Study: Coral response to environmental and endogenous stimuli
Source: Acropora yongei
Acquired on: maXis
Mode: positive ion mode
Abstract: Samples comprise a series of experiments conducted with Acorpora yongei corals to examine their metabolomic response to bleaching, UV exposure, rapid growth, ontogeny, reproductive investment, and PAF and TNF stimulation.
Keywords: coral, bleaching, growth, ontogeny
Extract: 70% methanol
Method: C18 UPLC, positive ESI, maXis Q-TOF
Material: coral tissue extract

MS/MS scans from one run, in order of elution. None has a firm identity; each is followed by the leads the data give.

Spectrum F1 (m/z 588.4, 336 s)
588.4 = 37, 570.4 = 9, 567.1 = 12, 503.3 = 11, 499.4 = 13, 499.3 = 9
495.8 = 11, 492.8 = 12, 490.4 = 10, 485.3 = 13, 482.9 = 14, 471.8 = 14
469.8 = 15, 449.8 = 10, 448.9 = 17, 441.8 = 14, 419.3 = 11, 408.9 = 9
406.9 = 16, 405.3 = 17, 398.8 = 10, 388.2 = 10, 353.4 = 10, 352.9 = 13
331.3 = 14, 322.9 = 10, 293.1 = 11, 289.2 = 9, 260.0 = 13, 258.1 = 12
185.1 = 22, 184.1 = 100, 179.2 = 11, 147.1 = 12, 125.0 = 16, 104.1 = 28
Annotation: A weak lead: PC 22:3, C30H54NO8P, [M+H]+. This scan alone may not settle the call.

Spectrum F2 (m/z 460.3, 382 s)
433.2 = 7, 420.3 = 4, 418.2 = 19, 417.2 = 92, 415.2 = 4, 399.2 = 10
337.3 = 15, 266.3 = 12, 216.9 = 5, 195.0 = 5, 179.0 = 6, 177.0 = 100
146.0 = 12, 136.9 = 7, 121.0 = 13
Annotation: A weak lead: LPE O-16:1, C21H44NO6P, [M+Na]+.

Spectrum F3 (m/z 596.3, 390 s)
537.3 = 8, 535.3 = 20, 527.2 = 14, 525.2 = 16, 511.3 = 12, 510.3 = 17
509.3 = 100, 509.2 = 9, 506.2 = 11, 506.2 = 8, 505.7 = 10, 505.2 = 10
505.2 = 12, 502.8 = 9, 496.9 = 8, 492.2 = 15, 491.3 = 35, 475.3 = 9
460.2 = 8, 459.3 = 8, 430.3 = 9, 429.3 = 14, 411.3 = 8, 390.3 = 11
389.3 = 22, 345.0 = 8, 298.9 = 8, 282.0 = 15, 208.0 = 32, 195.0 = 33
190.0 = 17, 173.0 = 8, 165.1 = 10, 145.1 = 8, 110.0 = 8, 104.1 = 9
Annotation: A weak lead: LPS 22:4, C28H48NO9P, [M+Na]+. This scan alone may not settle the call.

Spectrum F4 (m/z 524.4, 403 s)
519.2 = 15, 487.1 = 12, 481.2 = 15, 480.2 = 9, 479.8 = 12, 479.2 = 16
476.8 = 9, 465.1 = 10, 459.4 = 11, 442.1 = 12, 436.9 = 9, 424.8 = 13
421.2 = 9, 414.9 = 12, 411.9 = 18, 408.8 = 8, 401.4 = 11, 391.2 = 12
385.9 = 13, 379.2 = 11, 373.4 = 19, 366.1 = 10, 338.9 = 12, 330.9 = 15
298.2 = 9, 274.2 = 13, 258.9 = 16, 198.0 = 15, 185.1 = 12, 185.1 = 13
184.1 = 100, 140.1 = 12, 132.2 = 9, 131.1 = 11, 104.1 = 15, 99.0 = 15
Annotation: Tentative composition C26H55NO7P+. This scan alone may not settle the call.

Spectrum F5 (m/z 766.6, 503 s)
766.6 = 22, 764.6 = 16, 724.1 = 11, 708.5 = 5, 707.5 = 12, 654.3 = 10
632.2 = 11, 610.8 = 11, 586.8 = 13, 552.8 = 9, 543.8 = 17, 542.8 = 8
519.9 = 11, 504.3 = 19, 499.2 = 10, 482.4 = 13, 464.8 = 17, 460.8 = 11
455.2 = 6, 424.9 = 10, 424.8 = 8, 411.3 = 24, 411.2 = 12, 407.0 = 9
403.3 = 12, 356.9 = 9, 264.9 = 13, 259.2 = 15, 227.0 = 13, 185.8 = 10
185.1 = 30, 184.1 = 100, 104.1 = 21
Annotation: Tentative composition C44H81NO7P+. This scan alone may not settle the call.

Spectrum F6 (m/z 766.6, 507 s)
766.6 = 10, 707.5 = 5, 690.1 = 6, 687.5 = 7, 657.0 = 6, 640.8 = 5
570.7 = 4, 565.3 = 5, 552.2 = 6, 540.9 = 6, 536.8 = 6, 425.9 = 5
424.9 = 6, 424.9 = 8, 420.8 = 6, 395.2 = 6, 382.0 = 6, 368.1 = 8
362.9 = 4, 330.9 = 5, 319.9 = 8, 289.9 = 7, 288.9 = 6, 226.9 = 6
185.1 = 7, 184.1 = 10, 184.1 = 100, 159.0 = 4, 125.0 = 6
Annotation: Tentative composition C44H81NO7P+. Class: Glycerophospholipids.

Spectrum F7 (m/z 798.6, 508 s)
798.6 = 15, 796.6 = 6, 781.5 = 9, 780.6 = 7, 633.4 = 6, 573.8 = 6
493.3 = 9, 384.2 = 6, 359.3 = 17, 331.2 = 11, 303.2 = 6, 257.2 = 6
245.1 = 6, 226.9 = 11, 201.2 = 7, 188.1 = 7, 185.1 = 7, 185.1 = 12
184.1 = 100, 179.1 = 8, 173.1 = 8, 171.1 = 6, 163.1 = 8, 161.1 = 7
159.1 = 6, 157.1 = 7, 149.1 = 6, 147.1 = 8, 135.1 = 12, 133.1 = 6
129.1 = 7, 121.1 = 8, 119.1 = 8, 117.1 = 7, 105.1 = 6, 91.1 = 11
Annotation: A weak lead: PC 36:4;O, C44H80NO9P, [M+H]+. This scan alone may not settle the call.

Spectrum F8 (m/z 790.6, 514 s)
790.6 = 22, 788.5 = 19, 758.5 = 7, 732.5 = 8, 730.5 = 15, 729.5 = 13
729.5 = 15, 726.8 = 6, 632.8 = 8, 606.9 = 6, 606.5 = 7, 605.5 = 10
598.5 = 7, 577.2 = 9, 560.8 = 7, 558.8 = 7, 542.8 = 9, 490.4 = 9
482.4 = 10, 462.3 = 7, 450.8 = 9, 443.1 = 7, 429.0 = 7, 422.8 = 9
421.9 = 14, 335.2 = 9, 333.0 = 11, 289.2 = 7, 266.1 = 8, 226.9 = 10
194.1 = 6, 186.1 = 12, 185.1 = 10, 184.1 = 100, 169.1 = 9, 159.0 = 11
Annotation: A weak lead: PC O-38:7, C46H80NO7P, [M+H]+. This scan alone may not settle the call.

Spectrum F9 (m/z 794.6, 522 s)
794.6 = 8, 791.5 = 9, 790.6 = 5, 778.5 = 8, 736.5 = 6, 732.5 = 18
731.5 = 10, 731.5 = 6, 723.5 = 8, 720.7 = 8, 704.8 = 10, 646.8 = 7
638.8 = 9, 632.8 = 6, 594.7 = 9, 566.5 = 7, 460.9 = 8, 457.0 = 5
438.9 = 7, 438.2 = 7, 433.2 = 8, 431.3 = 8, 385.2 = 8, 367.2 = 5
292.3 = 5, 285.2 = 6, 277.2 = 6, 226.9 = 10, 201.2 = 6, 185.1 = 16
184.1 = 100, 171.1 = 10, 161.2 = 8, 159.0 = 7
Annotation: Tentative composition C45H85N3O6P+.

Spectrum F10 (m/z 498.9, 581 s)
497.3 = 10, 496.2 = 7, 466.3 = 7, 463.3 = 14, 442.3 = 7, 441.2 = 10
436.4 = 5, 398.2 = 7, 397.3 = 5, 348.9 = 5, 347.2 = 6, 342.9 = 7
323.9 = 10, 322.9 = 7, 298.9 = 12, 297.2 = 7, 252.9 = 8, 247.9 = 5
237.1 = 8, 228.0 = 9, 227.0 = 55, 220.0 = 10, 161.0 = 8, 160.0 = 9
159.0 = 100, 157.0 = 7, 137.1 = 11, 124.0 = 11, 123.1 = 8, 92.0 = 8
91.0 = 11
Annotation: Likely inorganic or metal-containing ion. This scan alone may not settle the call.

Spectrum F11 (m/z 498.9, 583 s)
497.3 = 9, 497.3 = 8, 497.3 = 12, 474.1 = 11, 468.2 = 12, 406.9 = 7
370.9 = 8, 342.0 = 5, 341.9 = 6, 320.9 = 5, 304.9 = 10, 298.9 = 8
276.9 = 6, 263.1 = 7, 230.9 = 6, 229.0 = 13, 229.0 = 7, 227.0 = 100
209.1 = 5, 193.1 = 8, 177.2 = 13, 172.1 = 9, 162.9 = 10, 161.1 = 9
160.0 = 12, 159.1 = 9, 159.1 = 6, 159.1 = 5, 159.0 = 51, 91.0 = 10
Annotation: Likely inorganic or metal-containing ion. This scan alone may not settle the call.

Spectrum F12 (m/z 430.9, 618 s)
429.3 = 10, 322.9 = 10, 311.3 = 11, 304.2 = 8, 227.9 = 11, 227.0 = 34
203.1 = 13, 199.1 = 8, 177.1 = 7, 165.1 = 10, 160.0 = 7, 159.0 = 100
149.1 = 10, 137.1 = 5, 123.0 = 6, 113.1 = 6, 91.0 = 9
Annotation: Likely inorganic or metal-containing ion. This scan alone may not settle the call.

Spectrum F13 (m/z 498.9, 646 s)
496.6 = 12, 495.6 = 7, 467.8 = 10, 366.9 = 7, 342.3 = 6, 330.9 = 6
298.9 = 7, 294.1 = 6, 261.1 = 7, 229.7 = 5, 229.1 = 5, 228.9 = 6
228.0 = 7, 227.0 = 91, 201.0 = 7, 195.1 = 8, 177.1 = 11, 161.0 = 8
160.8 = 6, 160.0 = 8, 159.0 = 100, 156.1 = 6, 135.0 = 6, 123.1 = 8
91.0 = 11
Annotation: Likely inorganic or metal-containing ion.

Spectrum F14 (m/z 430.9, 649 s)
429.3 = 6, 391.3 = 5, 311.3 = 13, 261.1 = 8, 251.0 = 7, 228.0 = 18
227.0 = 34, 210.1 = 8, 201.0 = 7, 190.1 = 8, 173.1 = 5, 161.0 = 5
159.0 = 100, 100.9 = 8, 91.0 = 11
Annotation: Likely inorganic or metal-containing ion. This scan alone may not settle the call.

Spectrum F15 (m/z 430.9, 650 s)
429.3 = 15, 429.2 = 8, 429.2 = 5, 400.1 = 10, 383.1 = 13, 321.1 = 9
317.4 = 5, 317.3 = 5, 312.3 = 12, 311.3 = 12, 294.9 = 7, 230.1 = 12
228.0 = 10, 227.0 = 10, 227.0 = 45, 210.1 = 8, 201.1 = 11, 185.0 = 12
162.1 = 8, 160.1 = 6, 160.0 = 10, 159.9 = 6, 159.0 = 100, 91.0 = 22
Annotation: Likely inorganic or metal-containing ion. This scan alone may not settle the call.

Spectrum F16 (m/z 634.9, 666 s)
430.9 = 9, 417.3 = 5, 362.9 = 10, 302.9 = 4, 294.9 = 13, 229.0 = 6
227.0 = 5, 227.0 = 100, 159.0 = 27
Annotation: Likely inorganic or metal-containing ion.
